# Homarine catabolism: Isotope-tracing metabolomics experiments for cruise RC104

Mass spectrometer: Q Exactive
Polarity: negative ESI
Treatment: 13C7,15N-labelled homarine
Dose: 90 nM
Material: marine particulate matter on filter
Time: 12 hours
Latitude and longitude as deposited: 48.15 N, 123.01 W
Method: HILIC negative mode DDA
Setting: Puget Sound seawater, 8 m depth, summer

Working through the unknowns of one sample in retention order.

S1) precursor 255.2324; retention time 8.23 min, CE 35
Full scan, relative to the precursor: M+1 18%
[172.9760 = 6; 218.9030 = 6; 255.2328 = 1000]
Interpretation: Ion formula C16H31O2-; adduct and structure open. This scan alone may not settle the call.

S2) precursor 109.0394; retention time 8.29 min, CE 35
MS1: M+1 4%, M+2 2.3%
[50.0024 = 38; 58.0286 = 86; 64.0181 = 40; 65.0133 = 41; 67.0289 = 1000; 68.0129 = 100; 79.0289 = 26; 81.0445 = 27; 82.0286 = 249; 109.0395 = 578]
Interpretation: Mass differences fit HCN to 82.0286, C2H2O to 67.0289. Formula: undetermined. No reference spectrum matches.

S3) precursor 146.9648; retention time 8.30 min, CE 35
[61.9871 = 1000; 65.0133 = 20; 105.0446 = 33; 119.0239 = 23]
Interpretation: Reads as inorganic or metal-containing ion. This scan alone may not settle the call.

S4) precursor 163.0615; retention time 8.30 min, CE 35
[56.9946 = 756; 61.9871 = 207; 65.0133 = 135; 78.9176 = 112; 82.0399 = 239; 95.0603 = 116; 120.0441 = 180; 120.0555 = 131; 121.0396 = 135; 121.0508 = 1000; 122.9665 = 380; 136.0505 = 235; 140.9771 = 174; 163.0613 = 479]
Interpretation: Mass differences fit C2H2O to 121.0508. Formula: undetermined. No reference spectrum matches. The spectrum may be mixed.

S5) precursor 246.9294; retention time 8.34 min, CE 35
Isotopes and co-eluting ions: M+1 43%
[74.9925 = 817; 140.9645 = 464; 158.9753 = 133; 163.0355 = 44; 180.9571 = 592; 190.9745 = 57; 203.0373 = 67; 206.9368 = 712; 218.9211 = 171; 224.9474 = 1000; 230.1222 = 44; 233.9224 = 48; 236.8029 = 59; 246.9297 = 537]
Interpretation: Reads as inorganic or metal-containing ion.

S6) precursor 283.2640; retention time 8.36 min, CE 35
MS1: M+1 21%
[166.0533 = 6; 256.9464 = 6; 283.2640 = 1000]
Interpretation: Ion formula C18H35O2-; adduct and structure open. This scan alone may not settle the call.

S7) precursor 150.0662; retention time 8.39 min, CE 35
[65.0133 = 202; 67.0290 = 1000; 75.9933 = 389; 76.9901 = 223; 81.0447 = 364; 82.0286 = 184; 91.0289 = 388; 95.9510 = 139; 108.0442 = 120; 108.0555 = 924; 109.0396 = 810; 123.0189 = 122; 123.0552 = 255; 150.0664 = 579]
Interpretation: Mass differences fit HCN to 123.0552, C2H2O to 108.0555. Formula: undetermined. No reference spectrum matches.

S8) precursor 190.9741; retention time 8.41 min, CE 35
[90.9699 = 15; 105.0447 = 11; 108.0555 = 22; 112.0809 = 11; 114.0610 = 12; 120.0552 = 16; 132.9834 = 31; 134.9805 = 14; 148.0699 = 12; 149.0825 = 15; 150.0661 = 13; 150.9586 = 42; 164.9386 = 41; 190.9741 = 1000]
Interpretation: Reads as inorganic or metal-containing ion.

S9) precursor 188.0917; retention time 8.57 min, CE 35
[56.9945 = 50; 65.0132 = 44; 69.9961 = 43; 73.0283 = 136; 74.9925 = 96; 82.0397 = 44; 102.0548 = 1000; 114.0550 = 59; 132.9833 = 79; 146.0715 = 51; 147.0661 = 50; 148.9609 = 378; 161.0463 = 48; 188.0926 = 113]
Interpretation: Ion C8H14NO4-, likely [M-H]- of C8H15NO4; structure open.

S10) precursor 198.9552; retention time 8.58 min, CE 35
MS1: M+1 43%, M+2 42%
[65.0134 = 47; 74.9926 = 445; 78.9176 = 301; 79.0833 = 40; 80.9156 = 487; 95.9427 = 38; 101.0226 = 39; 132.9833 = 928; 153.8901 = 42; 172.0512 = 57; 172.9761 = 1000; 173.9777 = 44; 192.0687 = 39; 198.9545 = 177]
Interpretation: Reads as inorganic or metal-containing ion.

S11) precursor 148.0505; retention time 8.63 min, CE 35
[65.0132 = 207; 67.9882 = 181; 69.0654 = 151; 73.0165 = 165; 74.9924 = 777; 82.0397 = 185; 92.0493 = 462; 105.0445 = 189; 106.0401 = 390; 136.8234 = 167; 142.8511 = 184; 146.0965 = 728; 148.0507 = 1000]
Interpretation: Mass differences fit C2H2O to 106.0401, HNCO to 105.0445. Formula: undetermined. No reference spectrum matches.

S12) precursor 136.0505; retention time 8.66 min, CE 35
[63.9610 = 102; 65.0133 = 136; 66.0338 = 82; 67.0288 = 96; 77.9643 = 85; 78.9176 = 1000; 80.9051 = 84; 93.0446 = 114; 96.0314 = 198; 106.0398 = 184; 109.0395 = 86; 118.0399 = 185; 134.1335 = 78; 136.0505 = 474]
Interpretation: Mass differences fit H2O to 118.0399, CH2O to 106.0398, HNCO to 93.0446. Formula: undetermined. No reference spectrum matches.

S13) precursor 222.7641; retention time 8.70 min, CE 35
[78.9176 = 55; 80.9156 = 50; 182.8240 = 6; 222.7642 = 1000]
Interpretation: Reads as inorganic or metal-containing ion.

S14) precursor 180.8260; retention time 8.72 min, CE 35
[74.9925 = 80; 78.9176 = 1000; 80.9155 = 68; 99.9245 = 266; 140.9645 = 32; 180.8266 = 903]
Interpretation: Reads as inorganic or metal-containing ion. The spectrum may be mixed.

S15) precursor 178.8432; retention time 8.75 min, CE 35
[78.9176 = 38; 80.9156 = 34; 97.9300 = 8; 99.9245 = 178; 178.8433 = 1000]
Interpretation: Reads as inorganic or metal-containing ion.

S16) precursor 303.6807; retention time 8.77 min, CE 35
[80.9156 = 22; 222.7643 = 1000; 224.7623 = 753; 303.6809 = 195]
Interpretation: Reads as inorganic or metal-containing ion.

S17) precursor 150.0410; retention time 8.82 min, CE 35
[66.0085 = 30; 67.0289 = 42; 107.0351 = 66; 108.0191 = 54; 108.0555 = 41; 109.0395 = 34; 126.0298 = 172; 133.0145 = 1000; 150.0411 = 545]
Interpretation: Mass differences fit NH3 to 133.0145. Fragments with one fitting formula: 107.0351 C3H7O4-. Formula: undetermined. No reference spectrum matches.

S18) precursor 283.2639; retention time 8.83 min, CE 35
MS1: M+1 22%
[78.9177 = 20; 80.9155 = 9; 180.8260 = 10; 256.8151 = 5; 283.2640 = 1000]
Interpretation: Ion formula C18H35O2-; adduct and structure open.

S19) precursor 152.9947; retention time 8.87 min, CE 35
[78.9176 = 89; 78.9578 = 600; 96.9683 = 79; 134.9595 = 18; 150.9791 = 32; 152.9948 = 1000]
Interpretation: Reads as inorganic or metal-containing ion.

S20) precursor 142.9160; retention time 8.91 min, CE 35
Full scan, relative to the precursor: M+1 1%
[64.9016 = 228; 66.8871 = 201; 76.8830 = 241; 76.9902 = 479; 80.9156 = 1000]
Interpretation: Reads as inorganic or metal-containing ion.

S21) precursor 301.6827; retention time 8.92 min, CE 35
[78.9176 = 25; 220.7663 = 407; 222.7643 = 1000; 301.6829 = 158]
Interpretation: Reads as inorganic or metal-containing ion.

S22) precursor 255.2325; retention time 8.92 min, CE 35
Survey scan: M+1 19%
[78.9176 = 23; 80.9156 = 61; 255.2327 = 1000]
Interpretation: Ion C16H31O2-, likely [M-H]- of C16H32O2; structure open.

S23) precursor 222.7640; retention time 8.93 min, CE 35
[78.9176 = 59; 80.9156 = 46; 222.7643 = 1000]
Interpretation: Reads as inorganic or metal-containing ion.

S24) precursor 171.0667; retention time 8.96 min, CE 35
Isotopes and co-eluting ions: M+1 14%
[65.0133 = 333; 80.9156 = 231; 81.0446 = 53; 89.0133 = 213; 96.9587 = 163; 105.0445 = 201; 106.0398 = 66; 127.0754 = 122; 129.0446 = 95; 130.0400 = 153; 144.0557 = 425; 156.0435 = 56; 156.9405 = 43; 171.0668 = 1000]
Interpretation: Best ion formula, uncertain: C9H7N4-. This ion alone may not settle the call.

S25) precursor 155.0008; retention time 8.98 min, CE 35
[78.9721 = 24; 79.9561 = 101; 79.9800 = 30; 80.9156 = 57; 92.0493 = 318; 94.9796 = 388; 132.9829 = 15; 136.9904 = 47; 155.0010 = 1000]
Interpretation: Reads as inorganic or metal-containing ion.

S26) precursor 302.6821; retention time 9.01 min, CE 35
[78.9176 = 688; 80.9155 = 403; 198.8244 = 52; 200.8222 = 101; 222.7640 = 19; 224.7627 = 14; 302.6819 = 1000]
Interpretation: Reads as inorganic or metal-containing ion.

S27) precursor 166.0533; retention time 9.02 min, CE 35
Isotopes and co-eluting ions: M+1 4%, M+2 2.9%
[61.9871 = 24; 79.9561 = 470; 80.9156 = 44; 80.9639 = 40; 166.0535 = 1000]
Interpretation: Reads as inorganic or metal-containing ion.

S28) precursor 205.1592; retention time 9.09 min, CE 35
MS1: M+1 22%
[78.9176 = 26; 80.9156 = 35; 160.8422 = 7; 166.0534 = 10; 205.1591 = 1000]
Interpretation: Best ion formula, uncertain: C14H21O-. This scan alone may not settle the call.

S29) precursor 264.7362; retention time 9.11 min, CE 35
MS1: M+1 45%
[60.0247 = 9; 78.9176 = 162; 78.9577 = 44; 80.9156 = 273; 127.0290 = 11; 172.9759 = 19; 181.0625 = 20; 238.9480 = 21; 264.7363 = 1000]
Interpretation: Reads as inorganic or metal-containing ion.
